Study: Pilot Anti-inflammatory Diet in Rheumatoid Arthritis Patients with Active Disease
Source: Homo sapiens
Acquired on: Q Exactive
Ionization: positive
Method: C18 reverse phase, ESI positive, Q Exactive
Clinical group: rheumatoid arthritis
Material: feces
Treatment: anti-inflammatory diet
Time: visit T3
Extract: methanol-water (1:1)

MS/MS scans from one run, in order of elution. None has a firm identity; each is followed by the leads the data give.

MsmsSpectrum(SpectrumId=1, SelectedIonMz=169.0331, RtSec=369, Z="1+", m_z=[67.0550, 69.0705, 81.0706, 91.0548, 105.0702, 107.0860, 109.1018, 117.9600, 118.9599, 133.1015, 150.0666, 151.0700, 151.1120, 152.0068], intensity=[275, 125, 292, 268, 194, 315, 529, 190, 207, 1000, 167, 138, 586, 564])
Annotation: Ion formula probably C3H6N4NaO3+. Much of the strong signal is not assigned to this ion.

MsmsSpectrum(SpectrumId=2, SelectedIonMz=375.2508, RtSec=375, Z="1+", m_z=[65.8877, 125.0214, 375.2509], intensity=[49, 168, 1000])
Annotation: Tentatively the lipid MG 18:3 (C21H36O4, [M+Na]+). This ion alone may not settle the call.
Peak assignments: 125.0214 = C4H6NaO3+ | 375.2509 = C21H36NaO4+ (precursor)

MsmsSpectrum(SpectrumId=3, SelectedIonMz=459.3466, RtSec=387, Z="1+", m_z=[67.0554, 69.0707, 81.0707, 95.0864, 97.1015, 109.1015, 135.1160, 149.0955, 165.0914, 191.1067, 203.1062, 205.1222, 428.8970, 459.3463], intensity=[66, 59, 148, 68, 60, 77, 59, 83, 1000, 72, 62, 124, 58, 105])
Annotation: C29H47O4+; most likely C29H46O4 as [M+H]+. No structure assigned. Likely class: Prenol lipids.
Peak assignments: 67.0554 = C5H7+ | 69.0707 = C5H9+ | 81.0707 = C6H9+ | 95.0864 = C7H11+ | 97.1015 = C7H13+ | 109.1015 = C8H13+ | 149.0955 = C10H13O+ | 165.0914 = C10H13O2+ | 191.1067 = C12H15O2+ | 205.1222 = C13H17O2+ | 459.3463 = C29H47O4+ (precursor)
Structure candidates for C29H46O4 [M+H]+, most likely first: CC(=CCCC(C)CCCC(C)CCCC1(C)CCc2c(C)c(O)c(C)c(C)c2O1)C(=O)O (in silico) (0.09) | Cc1c(C)c2c(c(C=O)c1O)CCC(C)(C(=O)CCC(C)CCCC(C)CCCC(C)C)O2 (0.07) | Cc1c(C)c2c(c(C)c1OCCCCC(=O)O)CCC(C)(C=CCC(C)CCCC(C)C)O2 (0.04) | something else (0.80)

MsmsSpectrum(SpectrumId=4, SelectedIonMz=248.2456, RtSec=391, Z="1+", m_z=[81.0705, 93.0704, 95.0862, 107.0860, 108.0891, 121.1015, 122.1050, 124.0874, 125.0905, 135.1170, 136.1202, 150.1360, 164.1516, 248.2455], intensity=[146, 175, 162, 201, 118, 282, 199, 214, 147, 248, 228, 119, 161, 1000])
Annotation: Ion formula C18H31+; adduct and structure open. What was isolated is the M+1 isotope of that ion.

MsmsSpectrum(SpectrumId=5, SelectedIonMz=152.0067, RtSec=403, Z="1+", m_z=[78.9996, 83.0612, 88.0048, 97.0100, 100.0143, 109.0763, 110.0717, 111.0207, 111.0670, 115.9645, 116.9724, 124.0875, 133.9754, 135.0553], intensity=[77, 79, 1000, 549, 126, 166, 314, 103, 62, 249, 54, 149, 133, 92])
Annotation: Not annotated.

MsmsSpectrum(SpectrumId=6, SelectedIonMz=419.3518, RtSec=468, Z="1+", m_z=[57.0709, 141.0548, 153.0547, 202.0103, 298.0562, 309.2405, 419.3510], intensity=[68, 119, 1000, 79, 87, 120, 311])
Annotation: C27H47O3+; most likely C27H46O3 as [M+H]+. No structure assigned.
Peak assignments: 57.0709 = C4H9+ | 141.0548 = C7H9O3+ | 153.0547 = C8H9O3+ | 419.3510 = C27H47O3+ (precursor)
Structure candidates for C27H46O3 [M+H]+, most likely first: CCCCCCCCCCCCCCCCCCCCC1=CC(=O)C=C(OC)C1=O (in silico) (0.08) | COc1c(O)cc(O)cc1CCC(C)CCCC(C)CCCC(C)CCC=C(C)C (0.04) | something else (0.88)

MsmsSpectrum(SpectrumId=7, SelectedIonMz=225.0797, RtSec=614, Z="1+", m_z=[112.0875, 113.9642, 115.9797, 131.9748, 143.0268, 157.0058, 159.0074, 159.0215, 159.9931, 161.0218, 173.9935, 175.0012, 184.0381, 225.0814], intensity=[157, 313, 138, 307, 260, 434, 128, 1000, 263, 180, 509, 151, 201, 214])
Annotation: Unknown.
